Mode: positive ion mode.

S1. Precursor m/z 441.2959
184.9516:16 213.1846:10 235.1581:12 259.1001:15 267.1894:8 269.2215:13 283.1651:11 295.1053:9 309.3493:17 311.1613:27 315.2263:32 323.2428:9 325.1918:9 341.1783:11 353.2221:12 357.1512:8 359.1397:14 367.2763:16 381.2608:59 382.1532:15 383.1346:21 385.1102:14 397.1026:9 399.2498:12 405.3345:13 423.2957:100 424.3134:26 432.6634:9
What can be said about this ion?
Best ion formula, uncertain: C26H42NaO4+. Another ion of the same compound would help confirm this. tR 4687 s.

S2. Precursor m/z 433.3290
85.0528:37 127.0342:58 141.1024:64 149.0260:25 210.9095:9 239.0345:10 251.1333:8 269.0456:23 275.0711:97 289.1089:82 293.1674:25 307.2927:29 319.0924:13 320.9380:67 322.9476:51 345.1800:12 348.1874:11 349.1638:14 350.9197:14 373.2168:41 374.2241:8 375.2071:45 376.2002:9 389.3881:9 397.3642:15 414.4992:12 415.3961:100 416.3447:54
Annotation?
Best ion formula, uncertain: C27H45O4+. A better scan would help confirm this. Much of the strong signal is not assigned to this ion. tR 4694 s.

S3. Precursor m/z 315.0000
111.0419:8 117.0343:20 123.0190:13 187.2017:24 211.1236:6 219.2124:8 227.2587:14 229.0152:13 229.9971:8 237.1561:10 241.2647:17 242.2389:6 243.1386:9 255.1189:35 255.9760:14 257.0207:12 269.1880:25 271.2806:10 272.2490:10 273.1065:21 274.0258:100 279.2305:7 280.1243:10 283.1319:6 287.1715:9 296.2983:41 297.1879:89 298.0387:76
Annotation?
Reads as inorganic or metal-containing ion. A better scan would help confirm this. tR 4696 s.

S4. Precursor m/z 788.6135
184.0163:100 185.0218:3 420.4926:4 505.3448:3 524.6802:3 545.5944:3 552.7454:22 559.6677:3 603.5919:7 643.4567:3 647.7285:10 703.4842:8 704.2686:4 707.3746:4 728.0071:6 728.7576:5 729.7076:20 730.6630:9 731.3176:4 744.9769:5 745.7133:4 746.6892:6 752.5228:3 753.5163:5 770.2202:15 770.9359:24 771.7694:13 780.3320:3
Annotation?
Tentatively the lipid PC 36:1 (C44H86NO8P, [M+H]+). tR 4697 s.

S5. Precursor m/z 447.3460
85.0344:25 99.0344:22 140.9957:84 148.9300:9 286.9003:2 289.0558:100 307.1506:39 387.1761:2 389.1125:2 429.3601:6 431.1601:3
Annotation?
Best ion formula, uncertain: C28H47O4+. A better scan would help confirm this. Much of the strong signal is not assigned to this ion. tR 4699 s.

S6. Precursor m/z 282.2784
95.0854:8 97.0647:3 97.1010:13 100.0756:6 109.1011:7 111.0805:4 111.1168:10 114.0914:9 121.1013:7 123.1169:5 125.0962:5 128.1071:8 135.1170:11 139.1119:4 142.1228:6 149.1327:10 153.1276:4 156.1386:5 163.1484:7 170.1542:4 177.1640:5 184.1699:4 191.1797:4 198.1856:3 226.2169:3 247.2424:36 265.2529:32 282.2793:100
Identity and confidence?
Tentatively the lipid FA 18:1 amide (C18H35NO, [M+H]+). tR 4700 s.
Peak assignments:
95.0854: C7H11+
97.0647: C6H9O+
97.1010: C7H13+
100.0756: C5H10NO+
109.1011: C8H13+
111.0805: C7H11O+
111.1168: C8H15+
114.0914: C6H12NO+
121.1013: C9H13+
123.1169: C9H15+
125.0962: C8H13O+
128.1071: C7H14NO+
135.1170: C10H15+
139.1119: C9H15O+
142.1228: C8H16NO+
149.1327: C11H17+
153.1276: C10H17O+
156.1386: C9H18NO+
170.1542: C10H20NO+
184.1699: C11H22NO+ loss of C7H14
198.1856: C12H24NO+ loss of C6H12
226.2169: C14H28NO+ loss of C4H8
247.2424: C18H31+ loss of H2O + NH3
265.2529: C18H33O+ loss of NH3
282.2793: C18H36NO+ precursor

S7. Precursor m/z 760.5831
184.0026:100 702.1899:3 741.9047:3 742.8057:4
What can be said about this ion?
Composition C42H83NO8P+; not identified further. tR 4704 s.

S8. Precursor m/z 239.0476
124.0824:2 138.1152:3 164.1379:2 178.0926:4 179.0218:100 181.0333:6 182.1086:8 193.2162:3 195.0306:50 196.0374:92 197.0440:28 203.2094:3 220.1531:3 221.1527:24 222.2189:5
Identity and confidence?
Reads as inorganic or metal-containing ion. A better scan would help confirm this. tR 4710 s.

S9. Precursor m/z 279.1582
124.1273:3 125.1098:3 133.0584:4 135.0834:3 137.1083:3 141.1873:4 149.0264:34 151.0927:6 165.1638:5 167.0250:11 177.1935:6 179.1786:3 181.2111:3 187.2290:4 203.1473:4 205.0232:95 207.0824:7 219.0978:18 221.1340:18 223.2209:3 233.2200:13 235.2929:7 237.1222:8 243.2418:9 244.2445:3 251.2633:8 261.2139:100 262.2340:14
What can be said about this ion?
Best ion formula, uncertain: C16H23O4+. Much of the strong signal is not assigned to this ion. tR 4711 s.

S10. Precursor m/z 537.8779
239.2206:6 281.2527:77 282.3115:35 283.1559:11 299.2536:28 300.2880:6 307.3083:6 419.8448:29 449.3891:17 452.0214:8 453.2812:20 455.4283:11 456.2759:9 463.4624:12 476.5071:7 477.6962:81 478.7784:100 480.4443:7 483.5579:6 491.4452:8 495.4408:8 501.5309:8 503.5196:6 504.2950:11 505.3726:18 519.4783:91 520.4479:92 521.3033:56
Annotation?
Reads as inorganic or metal-containing ion. A better scan would help confirm this. tR 4715 s.

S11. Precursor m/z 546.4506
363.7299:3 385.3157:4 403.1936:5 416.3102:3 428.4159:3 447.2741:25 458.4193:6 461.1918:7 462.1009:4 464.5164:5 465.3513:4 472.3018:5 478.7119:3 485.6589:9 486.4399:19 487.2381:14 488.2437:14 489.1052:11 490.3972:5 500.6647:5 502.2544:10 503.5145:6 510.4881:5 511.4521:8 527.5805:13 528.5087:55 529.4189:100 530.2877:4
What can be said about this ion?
Best ion formula, uncertain: C34H60NO4+. tR 4716 s.

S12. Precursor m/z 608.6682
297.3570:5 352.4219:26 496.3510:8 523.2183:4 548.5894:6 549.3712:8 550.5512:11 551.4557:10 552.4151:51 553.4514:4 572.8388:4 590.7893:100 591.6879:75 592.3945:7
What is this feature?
Best ion formula, uncertain: C41H86NO+. A better scan would help confirm this. tR 4719 s.

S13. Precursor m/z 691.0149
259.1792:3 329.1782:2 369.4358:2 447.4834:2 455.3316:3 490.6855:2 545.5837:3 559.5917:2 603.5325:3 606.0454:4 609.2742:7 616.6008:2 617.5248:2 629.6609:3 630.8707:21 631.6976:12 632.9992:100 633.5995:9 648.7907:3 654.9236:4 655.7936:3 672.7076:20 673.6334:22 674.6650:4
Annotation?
Reads as inorganic or metal-containing ion. A better scan would help confirm this. tR 4720 s.

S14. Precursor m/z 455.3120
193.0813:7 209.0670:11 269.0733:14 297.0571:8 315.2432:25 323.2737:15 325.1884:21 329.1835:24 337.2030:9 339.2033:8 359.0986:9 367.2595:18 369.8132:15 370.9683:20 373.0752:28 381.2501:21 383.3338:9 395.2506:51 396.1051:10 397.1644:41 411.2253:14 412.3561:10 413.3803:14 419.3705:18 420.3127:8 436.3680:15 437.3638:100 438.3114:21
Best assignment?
Best ion formula, uncertain: C27H44NaO4+. Another ion of the same compound would help confirm this. tR 4721 s.

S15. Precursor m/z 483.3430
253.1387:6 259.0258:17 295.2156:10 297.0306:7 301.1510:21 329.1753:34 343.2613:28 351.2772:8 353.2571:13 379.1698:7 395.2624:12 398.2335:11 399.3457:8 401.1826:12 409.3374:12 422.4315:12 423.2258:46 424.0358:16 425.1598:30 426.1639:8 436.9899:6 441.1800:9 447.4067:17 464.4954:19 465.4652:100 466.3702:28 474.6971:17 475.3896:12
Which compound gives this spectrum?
Best ion formula, uncertain: C29H48NaO4+. A better scan would help confirm this. tR 4725 s.

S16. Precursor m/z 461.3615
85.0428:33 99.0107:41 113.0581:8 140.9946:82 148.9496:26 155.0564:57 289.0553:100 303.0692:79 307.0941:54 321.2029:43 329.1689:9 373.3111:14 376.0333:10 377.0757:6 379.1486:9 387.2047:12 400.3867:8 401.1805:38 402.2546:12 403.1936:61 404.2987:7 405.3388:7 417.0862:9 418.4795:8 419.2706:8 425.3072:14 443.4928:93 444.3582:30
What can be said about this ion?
Best ion formula, uncertain: C29H49O4+. A better scan would help confirm this. Much of the strong signal is not assigned to this ion. tR 4732 s.

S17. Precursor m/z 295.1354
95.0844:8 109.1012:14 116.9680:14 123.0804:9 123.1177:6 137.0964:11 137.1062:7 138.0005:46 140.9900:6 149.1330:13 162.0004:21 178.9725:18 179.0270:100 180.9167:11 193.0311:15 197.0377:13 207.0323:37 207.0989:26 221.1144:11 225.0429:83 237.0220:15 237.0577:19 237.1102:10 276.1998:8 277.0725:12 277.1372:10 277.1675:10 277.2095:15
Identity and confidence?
Small ions: 149.1330 C11H17+, 137.0964 C9H13O+, 123.1177 C9H15+, 109.1012 C8H13+. tR 4733 s.

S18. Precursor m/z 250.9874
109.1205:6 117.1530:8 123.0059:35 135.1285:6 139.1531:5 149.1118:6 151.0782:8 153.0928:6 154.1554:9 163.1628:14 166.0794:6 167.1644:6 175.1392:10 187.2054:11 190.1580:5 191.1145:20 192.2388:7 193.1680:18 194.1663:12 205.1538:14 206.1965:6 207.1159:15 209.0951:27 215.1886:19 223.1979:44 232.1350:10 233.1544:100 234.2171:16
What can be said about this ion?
Reads as inorganic or metal-containing ion. A better scan would help confirm this. tR 4735 s.

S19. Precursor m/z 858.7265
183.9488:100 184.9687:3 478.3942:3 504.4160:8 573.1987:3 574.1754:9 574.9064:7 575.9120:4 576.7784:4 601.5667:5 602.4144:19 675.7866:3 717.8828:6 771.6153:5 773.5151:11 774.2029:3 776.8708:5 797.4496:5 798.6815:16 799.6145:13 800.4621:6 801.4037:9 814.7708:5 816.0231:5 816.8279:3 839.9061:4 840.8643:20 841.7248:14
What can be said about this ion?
Best ion formula, uncertain: C50H101NO7P+. A better scan would help confirm this. Much of the strong signal is not assigned to this ion. tR 4736 s.

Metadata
Sample origin: Homo sapiens
MS platform: LTQ Orbitrap Velos
Material: Calu-3 2B4 cells
Time: 12 hours
Treatment: MERS-CoV expressing RFP infection
Method: lipidomics, positive mode
Title: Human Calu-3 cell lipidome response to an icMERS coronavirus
